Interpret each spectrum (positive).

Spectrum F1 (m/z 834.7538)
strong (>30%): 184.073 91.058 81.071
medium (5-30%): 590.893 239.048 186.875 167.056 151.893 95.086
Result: Fragments with one fitting formula: 95.086 C7H11+, 81.071 C6H9+. Formula: undetermined. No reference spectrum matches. tR 24.3 min.

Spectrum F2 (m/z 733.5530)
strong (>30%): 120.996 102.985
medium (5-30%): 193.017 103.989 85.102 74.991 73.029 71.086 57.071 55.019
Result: Fragments with one fitting formula: 85.102 C6H13+, 73.029 C3H5O2+, 71.086 C5H11+. Formula: undetermined. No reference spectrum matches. tR 24.4 min.

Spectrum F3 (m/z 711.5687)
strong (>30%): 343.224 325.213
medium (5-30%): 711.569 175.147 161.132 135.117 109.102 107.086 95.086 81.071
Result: Tentative composition C47H76NaO3+. tR 23.9 min.

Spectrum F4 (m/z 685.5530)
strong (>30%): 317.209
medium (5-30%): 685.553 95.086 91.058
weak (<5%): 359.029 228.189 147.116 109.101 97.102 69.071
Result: Tentative composition C45H74NaO3+. A better scan would help confirm this. tR 25.0 min.

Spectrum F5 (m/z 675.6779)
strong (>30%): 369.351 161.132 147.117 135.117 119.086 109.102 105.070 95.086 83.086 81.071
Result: Fragments with one fitting formula: 119.086 C9H11+, 109.102 C8H13+, 105.070 C8H9+, 95.086 C7H11+, 83.086 C6H11+, 81.071 C6H9+. Formula: undetermined. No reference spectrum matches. tR 25.6 min.

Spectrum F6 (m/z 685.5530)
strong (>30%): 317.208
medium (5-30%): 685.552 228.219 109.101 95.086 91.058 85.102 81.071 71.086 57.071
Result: Tentative composition C45H74NaO3+. tR 24.0 min.

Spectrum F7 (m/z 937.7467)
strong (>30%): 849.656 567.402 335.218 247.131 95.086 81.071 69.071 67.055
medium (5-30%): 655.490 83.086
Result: Tentative composition C57H102NaO8+. tR 24.3 min.
Annotated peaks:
- 247.131 C13H20NaO3+
- 95.086 C7H11+
- 83.086 C6H11+
- 81.071 C6H9+
- 69.071 C5H9+
- 67.055 C5H7+

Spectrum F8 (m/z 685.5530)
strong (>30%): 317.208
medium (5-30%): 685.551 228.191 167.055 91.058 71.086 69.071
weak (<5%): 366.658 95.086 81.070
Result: Tentative composition C45H74NaO3+. tR 24.4 min.

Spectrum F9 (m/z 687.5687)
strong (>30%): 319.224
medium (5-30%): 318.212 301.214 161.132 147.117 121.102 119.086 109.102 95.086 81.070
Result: Tentative composition C45H76NaO3+. tR 24.6 min.

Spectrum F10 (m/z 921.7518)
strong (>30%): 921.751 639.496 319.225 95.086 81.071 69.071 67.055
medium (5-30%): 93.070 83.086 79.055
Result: Tentative composition C57H102NaO7+. Class: Glycerolipids. tR 24.4 min.
Annotated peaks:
- 921.751 precursor
- 95.086 C7H11+
- 93.070 C7H9+
- 83.086 C6H11+
- 81.071 C6H9+
- 79.055 C6H7+
- 69.071 C5H9+
- 67.055 C5H7+

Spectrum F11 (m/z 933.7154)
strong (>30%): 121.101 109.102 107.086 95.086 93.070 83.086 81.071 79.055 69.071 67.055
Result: Fragments with one fitting formula: 121.101 C9H13+, 109.102 C8H13+, 107.086 C8H11+, 95.086 C7H11+, 93.070 C7H9+, 83.086 C6H11+, 81.071 C6H9+, 79.055 C6H7+. Formula: undetermined. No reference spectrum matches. tR 24.2 min.

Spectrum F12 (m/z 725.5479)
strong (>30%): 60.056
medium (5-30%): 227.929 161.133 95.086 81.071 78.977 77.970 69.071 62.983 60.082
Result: Fragments with one fitting formula: 95.086 C7H11+, 81.071 C6H9+, 69.071 C5H9+. Formula: undetermined. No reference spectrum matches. tR 23.9 min.

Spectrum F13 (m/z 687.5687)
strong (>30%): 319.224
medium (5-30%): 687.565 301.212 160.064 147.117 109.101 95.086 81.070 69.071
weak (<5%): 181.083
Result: Tentative composition C45H76NaO3+. A better scan would help confirm this. tR 25.1 min.

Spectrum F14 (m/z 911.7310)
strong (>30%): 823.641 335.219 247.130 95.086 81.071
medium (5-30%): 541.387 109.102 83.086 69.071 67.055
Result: Tentative composition C55H100NaO8+. A better scan would help confirm this. tR 24.2 min.
Annotated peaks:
- 109.102 C8H13+
- 95.086 C7H11+
- 83.086 C6H11+
- 81.071 C6H9+
- 69.071 C5H9+
- 67.055 C5H7+

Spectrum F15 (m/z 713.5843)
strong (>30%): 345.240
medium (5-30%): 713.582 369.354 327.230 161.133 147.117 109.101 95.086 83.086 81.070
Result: Fragments with one fitting formula: 161.133 C12H17+, 109.101 C8H13+, 95.086 C7H11+, 83.086 C6H11+, 81.070 C6H9+. Formula: undetermined. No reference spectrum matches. tR 24.3 min.

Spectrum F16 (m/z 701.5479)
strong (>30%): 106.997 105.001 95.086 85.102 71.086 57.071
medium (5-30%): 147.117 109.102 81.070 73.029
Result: Fragments with one fitting formula: 147.117 C11H15+, 109.102 C8H13+, 95.086 C7H11+, 85.102 C6H13+, 81.070 C6H9+, 73.029 C3H5O2+, 71.086 C5H11+. Formula: undetermined. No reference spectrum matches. tR 24.4 min.

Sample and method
Species: Homo sapiens
MS platform: Q Exactive Plus
Extract: MTBE/methanol
Clinical group: lean, no diabetes
Material: blood plasma
Dataset: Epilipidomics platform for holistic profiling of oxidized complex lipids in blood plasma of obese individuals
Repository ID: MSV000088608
